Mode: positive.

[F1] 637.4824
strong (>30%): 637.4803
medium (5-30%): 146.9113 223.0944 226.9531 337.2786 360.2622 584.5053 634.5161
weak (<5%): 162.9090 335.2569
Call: Tentative composition C39H66NaO5+. Elutes at 10.9 min.

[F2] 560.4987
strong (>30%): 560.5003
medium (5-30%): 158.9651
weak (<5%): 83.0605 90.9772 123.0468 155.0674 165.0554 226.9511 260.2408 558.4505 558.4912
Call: The ion is C34H67NNaO3+. Another ion of the same compound would help confirm this. Elutes at 11.0 min.

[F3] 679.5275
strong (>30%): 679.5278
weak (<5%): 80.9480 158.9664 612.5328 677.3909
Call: Reads as inorganic or metal-containing ion. Elutes at 11.4 min.

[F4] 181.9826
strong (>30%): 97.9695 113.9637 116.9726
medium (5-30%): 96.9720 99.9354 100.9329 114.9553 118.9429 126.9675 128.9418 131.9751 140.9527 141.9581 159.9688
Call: Reads as inorganic or metal-containing ion. Elutes at 12.6 min.

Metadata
Organism or sample type: Kyphosus
Instrument: maXis
Gut section: pyloric caeca
Material: gut digesta
Method: polar C18, ESI positive, DDA, maXis HD
Extract: 50% MeOH/H2O
Data set: Fishgut Samples from Kona June 2019
Tags: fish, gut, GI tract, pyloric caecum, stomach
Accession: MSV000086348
